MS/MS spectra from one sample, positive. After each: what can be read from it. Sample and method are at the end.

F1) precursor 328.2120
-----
79.0554, 4
84.0809, 11 [C5H10N+]
85.0152, 3
85.0278, 7 [C4H5O2+]
86.0958, 5 [C5H12N+]
93.0691, 6 [C7H9+]
107.0850, 25 [C8H11+]
110.0729, 3
120.0811, 15 [C8H10N+]
129.0989, 4
144.0983, 4
149.0983, 9
150.0562, 3
157.0451, 5
167.1034, 3
221.1295, 4
313.1852, 4
328.2117, 100 [C17H30NO5+ (precursor)]
-----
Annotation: Ion formula probably C17H30NO5+. Eluted at 248 s.

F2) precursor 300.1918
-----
84.0448, 7 [C4H6NO+]
84.0804, 4
86.0977, 19
102.0545, 6 [C4H8NO2+]
110.0702, 3
116.0716, 4
129.1023, 9 [C6H13N2O+]
147.0756, 4
148.0774, 3
185.1663, 4
187.1080, 100 [C8H15N2O3+]
188.1104, 9
189.1223, 3
199.1092, 4
211.1487, 11
213.1638, 3
298.1616, 3
300.1929, 79 [C14H26N3O4+ (precursor)]
-----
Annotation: Ion C14H26N3O4+, likely [M+H]+ of C14H25N3O4; structure open. A better scan would help confirm this. Eluted at 205 s.
Ranked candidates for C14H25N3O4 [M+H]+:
- Ile-Pro-Ala, CCC(C)C(N)C(=O)N1CCCC1C(=O)NC(C)C(=O)O, p=0.31
- Leu-Pro-Ala, CC(C)CC(N)C(=O)N1CCCC1C(=O)NC(C)C(=O)O, p=0.17
- not listed, p=0.52

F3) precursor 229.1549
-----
84.0823, 2
86.0967, 22 [C5H12N+]
87.1000, 1
110.0698, 2
116.0705, 47 [C5H10NO2+]
117.0742, 2
118.0844, 1
120.0824, 2
129.1035, 2
156.0733, 2
162.1152, 1
168.1375, 1
183.1171, 3
185.0719, 1
210.1518, 1
211.1117, 1
218.0672, 1
229.1551, 100 [C11H21N2O3+ (precursor)]
-----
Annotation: Ion C11H21N2O3+, likely [M+H]+ of C11H20N2O3; structure open. A better scan would help confirm this. Eluted at 200 s.
Ranked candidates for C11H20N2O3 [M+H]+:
- H-Ile-Pro-OH, CCC(C)C(N)C(=O)N1CCCC1C(=O)O, p=0.17
- Leucylproline, CC(C)CC(N)C(=O)N1CCCC1C(=O)O, p=0.09
- not listed, p=0.74

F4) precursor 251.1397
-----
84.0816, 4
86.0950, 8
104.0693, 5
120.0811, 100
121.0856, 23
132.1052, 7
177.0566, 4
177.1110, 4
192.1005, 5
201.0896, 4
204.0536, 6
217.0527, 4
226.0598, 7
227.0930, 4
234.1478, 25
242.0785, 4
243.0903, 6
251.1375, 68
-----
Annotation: Small ions: 120.0811 C8H10N+. Often a marker: 120.0811 (phenylalanine immonium); isomers are possible. Tentative formulas, best first: C13H19N2O3+, score 0.14. Eluted at 237 s.

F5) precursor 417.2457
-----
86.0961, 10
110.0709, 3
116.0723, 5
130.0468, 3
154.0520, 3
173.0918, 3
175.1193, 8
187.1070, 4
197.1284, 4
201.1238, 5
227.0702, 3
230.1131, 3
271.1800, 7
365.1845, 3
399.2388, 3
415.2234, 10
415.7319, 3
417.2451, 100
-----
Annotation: Small ions: 173.0918 C7H13N2O3+, 110.0709 C5H8N3+, 86.0961 C5H12N+. Often a marker: 110.0709 (histidine immonium), 86.0961 (leucine or isoleucine immonium); isomers are possible. Eluted at 203 s.

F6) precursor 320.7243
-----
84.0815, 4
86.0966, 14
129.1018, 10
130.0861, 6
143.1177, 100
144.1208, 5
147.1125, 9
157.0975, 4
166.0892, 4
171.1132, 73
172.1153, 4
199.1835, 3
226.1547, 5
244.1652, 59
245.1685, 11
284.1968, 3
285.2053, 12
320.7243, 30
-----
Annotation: Small ions: 86.0966 C5H12N+. Eluted at 241 s.

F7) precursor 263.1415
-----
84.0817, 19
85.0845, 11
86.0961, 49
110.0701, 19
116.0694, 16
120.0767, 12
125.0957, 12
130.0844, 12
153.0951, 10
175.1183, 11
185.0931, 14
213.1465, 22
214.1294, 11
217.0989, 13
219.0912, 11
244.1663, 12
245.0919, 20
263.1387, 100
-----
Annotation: Mass differences fit C2H6O to 217.0989. Small ions: 86.0961 C5H12N+. Often a marker: 86.0961 (leucine or isoleucine immonium); isomers are possible. Eluted at 204 s.

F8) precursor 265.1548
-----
86.0967, 4 [C5H12N+]
116.0698, 9 [C5H10NO2+]
117.0725, 4
120.0814, 16 [C8H10N+]
121.0862, 7
134.0710, 2
166.0864, 38 [C9H12NO2+ (C5H9NO lost)]
167.0896, 3
186.1028, 2
219.1478, 2
220.0954, 3
221.0984, 2
243.1599, 2
247.1420, 2
248.1317, 2
253.1167, 2
263.1421, 3
265.1546, 100 [C14H21N2O3+ (precursor)]
-----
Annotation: Ion C14H21N2O3+, likely [M+H]+ of C14H20N2O3; structure open. A better scan would help confirm this. Eluted at 221 s.
Ranked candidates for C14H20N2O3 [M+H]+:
- 2-(5-aminopentanoylamino)-3-phenylpropanoic acid, NCCCCC(=O)NC(Cc1ccccc1)C(=O)O, p=0.14
- Valylphenylalanine, CC(C)C(N)C(=O)NC(Cc1ccccc1)C(=O)O, p=0.04
- 2-(4-aminopentanoylamino)-3-phenylpropanoic acid, CC(N)CCC(=O)NC(Cc1ccccc1)C(=O)O, p=0.03
- not listed, p=0.79

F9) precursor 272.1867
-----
83.0858, 1
85.0289, 30 [C4H5O2+]
86.0319, 1
86.0999, 1
111.0809, 3 [C7H11O+]
129.1018, 1
144.0981, 1
167.0906, 1
186.9987, 1
190.1248, 2
211.1116, 1
213.1132, 19 [C11H17O4+ (C3H9N lost)]
214.1155, 1
214.1859, 1
228.1003, 1
231.0415, 1
267.7809, 1
272.1857, 100 [C14H26NO4+ (precursor)]
-----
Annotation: Ion formula probably C14H26NO4+. A better scan would help confirm this. Eluted at 252 s.

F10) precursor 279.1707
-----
84.0820, 6
103.0564, 5
120.0806, 100 [C8H10N+]
122.0587, 9
130.0651, 7 [C9H8N+]
132.0979, 9
143.1201, 6
152.0708, 8 [C8H10NO2+]
156.0758, 7
164.1114, 6
170.0713, 6
174.0948, 5
175.1203, 6
185.0959, 9 [C13H13O+ (C2H10N2O2 lost)]
229.1038, 5
233.1466, 8
239.0765, 5
279.1695, 53 [C15H23N2O3+ (precursor)]
-----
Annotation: Ion C15H23N2O3+, likely [M+H]+ of C15H22N2O3; structure open. Eluted at 239 s.

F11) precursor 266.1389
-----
85.0283, 23 [C4H5O2+]
86.0961, 3 [C5H12N+]
105.0328, 3 [C7H5O+]
116.0677, 1
120.0814, 2 [C8H10N+]
121.0840, 2
123.0434, 2 [C7H7O2+]
144.1001, 1
145.0603, 1
162.0433, 1
166.0842, 2
186.1396, 1
207.0649, 13 [C11H11O4+ (C3H9N lost)]
208.0667, 1
213.0900, 1
217.0652, 3
253.1145, 1
266.1387, 100 [C14H20NO4+ (precursor)]
-----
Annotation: The ion is C14H20NO4+. A better scan would help confirm this. Eluted at 225 s.

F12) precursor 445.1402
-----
86.0960, 32 [C5H12N+]
129.1018, 50 [C6H13N2O+]
138.0551, 26 [C7H8NO2+]
155.0818, 16 [C7H11N2O2+]
170.0271, 63 [C7H8NO2S+]
173.0942, 12 [C10H11N3+•]
213.0688, 34 [C9H13N2O2S+]
214.1268, 13 [C11H20NOS+]
229.1584, 23
230.1122, 13 [C15H18S+•]
299.0688, 12 [C12H15N2O5S+]
316.0951, 38 [C12H18N3O5S+]
330.1764, 11
370.1010, 15
433.7230, 10
442.2695, 28
443.2598, 25
445.1378, 100 [C17H25N4O8S+ (precursor)]
-----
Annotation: Ion C17H25N4O8S+, likely [M+H]+ of C17H24N4O8S; structure open. A better scan would help confirm this. Eluted at 212 s.
Ranked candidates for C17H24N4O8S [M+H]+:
- NC(CCC(=O)NC(CSCCCN1C(=O)C=CC1=O)C(=O)NCC(=O)O)C(=O)O (in silico), p=0.11
- not listed, p=0.89

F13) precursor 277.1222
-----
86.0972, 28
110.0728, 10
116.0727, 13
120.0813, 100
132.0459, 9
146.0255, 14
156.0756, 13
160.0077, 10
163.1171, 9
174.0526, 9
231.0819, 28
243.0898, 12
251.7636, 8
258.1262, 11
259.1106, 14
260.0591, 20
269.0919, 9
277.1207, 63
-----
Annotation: Mass differences fit H2O to 259.1106. Small ions: 120.0813 C8H10N+, 86.0972 C5H12N+. Often a marker: 120.0813 (phenylalanine immonium), 86.0972 (leucine or isoleucine immonium); isomers are possible. Tentative formulas, best first: C11H21N2O4S+, score 0.18. Eluted at 237 s.

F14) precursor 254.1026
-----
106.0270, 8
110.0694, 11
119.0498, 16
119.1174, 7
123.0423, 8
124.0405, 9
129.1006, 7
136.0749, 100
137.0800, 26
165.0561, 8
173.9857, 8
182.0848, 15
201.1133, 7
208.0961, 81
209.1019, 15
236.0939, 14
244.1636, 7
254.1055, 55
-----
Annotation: Mass differences fit CH2O2 to 208.0961. Small ions: 119.1174 C5H15N2O+. Eluted at 217 s.

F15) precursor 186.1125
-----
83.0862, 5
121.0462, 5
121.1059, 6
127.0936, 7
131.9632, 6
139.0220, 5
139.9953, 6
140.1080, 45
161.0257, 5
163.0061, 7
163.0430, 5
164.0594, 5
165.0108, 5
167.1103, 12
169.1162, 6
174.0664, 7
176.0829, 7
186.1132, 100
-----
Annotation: The ion is C9H16NO3+. Eluted at 246 s.

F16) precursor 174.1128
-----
86.0970, 45 [C5H12N+ (C3H4O3 lost)]
97.0667, 7
120.0083, 8
127.0375, 6
128.1070, 100 [C7H14NO+ (CH2O2 lost)]
129.1083, 12
131.9283, 8
131.9993, 6
132.1008, 56
132.9588, 11
135.0093, 7
136.0095, 8
143.0114, 9
156.1012, 20 [C8H14NO2+ (H2O lost)]
161.0097, 10
163.0395, 10
171.0438, 10
174.1143, 39 [C8H16NO3+ (precursor)]
-----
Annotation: Ion C8H16NO3+, likely [M+H]+ of C8H15NO3; structure open. A better scan would help confirm this. Eluted at 240 s.
Ranked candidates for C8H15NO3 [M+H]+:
- N-acetyl-l-leucine, CC(=O)NC(CC(C)C)C(=O)O, p=0.23
- N-Acetyl-allo-isoleucine, CCC(C)C(NC(C)=O)C(=O)O, p=0.09
- N-acetyl-d-norleucine, CCCCC(NC(C)=O)C(=O)O, p=0.03
- not listed, p=0.65

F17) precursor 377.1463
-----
84.0812, 9 [C5H10N+]
86.0964, 9 [C5H12N+]
120.0822, 8
129.1039, 6
170.0672, 7
172.0891, 8 [C12H12O+•]
198.0679, 5 [C13H10O2+•]
199.0569, 8
214.1220, 6 [C14H16NO+]
235.1167, 6
243.0880, 50 [C12H11N4O2+]
244.0947, 5
247.0746, 5 [C15H9N3O+•]
247.1297, 6
272.1721, 5
375.1216, 8
375.2099, 7
377.1458, 100 [C17H21N4O6+ (precursor)]
-----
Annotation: [M+H]+ of C17H20N4O6; best candidate, uncertain: Riboflavin, Cc1cc2nc3c(=O)[nH]c(=O)nc-3n(CC(O)C(O)C(O)CO)c2cc1C. Eluted at 239 s.
Ranked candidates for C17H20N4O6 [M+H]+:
- Riboflavin, Cc1cc2nc3c(=O)[nH]c(=O)nc-3n(CC(O)C(O)C(O)CO)c2cc1C, p=0.56
- Cc1ccc2c(nc3c(=O)[nH]c(=O)nc-3n2CC(O)C(O)C(O)CO)c1C, p=0.12
- not listed, p=0.32

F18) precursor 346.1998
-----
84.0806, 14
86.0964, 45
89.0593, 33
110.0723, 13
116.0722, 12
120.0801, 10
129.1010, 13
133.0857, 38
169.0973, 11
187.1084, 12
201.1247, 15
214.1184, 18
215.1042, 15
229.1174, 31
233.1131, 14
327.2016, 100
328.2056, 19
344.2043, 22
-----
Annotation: Small ions: 169.0973 C8H13N2O2+, 89.0593 C4H9O2+, 86.0964 C5H12N+, 84.0806 C5H10N+. Often a marker: 89.0593 (polyethylene glycol unit), 86.0964 (leucine or isoleucine immonium); isomers are possible. Eluted at 228 s.

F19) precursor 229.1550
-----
84.0814, 2
86.0962, 24 [C5H12N+]
87.0998, 1
110.0695, 2
116.0701, 68 [C5H10NO2+]
117.0743, 2
129.1022, 2
132.1014, 2
147.1121, 1
156.1313, 1
159.0946, 1
170.0830, 2
183.0749, 1
185.1662, 1
226.1463, 1
229.1551, 100 [C11H21N2O3+ (precursor)]
-----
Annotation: Tentatively H-Ile-Pro-OH, CCC(C)C(N)C(=O)N1CCCC1C(=O)O or a related isomer (C11H20N2O3, [M+H]+). Eluted at 206 s.
Ranked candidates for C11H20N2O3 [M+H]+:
- H-Ile-Pro-OH, CCC(C)C(N)C(=O)N1CCCC1C(=O)O, p=0.10
- Leucylproline, CC(C)CC(N)C(=O)N1CCCC1C(=O)O, p=0.10
- not listed, p=0.80

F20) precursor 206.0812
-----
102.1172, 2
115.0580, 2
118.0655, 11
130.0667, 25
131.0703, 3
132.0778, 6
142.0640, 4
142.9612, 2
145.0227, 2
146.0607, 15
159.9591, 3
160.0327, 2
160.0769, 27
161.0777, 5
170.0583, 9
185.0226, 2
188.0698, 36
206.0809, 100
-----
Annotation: The ion is C11H12NO3+. A better scan would help confirm this. Eluted at 258 s.

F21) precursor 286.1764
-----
84.0779, 4
86.0976, 15
110.0707, 4 [C5H8N3+]
126.0540, 3
129.1022, 5 [C6H13N2O+]
143.1191, 5
147.1102, 4
156.0736, 3
169.1328, 4 [C9H17N2O+]
171.1136, 7 [C8H15N2O2+]
173.0919, 100 [C7H13N2O3+]
174.0982, 7
183.1140, 8 [C9H15N2O2+]
183.1442, 4
195.1146, 3
197.1296, 4 [C10H17N2O2+ (C3H7NO2 lost)]
211.1429, 8
286.1753, 86 [C13H24N3O4+ (precursor)]
-----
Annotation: Ion C13H24N3O4+, likely [M+H]+ of C13H23N3O4; structure open. Likely class: Carboxylic acids and derivatives. Eluted at 199 s.
Ranked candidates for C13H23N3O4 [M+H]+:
- Ile-Pro-Gly, CCC(C)C(N)C(=O)N1CCCC1C(=O)NCC(=O)O, p=0.21
- Leu-Pro-Gly, CC(C)CC(N)C(=O)N1CCCC1C(=O)NCC(=O)O, p=0.19
- CC(C)CC(N)C(=O)NCC(=O)N1CCCC1C(=O)O, p=0.11
- not listed, p=0.49

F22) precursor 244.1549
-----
83.0503, 5
85.0286, 37 [C4H5O2+]
86.0335, 2
86.0981, 2
101.0602, 1
116.0693, 1
125.0439, 1
129.1028, 2
130.0861, 1
144.1030, 2 [C7H14NO2+]
175.1223, 1
185.0807, 24 [C9H13O4+ (C3H9N lost)]
186.0827, 3
186.1234, 1
220.0729, 1
244.1543, 100 [C12H22NO4+ (precursor)]
-----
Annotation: The ion is C12H22NO4+. A better scan would help confirm this. Eluted at 208 s.

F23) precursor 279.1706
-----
84.0808, 2
86.0968, 100 [C5H12N+]
87.0995, 3
120.0801, 9 [C8H10N+]
129.1027, 5 [C6H13N2O+]
150.0186, 2
166.0856, 14 [C9H12NO2+]
177.0046, 3
184.1271, 1
231.0987, 1
233.0763, 2
233.1669, 3
252.0729, 2
255.1851, 2
257.1053, 2
268.1393, 1
270.1895, 1
279.1700, 87 [C15H23N2O3+ (precursor)]
-----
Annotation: Ion C15H23N2O3+, likely [M+H]+ of C15H22N2O3; structure open. A better scan would help confirm this. Eluted at 242 s.
Ranked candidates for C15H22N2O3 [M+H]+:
- H-Ile-Phe, CCC(C)C(N)C(=O)NC(Cc1ccccc1)C(=O)O, p=0.39
- H-Leu-Phe-OH, CC(C)CC(N)C(=O)NC(Cc1ccccc1)C(=O)O, p=0.08
- tolycaine, CCN(CC)CC(=O)Nc1c(C)cccc1C(=O)OC, p=0.04
- not listed, p=0.49

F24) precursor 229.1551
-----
84.0832, 5
86.0964, 36 [C5H12N+]
115.0865, 2
116.0712, 62 [C5H10NO2+]
129.1034, 7 [C6H13N2O+]
132.1024, 3 [C6H14NO2+ (C5H7NO lost)]
142.0853, 4
143.1244, 3
153.0657, 2
170.0799, 11
175.1228, 3 [C11H15N2+ (3 H2O lost)]
186.1016, 3
203.1440, 3
209.1326, 4
217.0774, 3
220.0869, 3
226.1447, 3
229.1548, 100 [C11H21N2O3+ (precursor)]
-----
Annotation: Ion C11H21N2O3+, likely [M+H]+ of C11H20N2O3; structure open. A better scan would help confirm this. Eluted at 208 s.

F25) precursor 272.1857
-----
83.0858, 2 [C6H11+]
85.0287, 14 [C4H5O2+]
86.0333, 1
111.0808, 1 [C7H11O+]
122.0260, 1
144.1005, 1
158.0920, 1
190.1191, 2
191.1296, 1
213.0786, 1
213.1122, 7 [C11H17O4+ (C3H9N lost)]
214.1143, 2
231.0625, 1
233.1207, 1
270.0779, 1
272.1858, 100 [C14H26NO4+ (precursor)]
-----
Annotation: The ion is C14H26NO4+. A better scan would help confirm this. Eluted at 253 s.

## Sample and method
Acquired on: maXis
Preparation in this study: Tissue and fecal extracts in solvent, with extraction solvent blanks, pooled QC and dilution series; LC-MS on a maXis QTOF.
Sample metadata: run type: pooled QC
Study: CalTech murine model autism study
Keywords: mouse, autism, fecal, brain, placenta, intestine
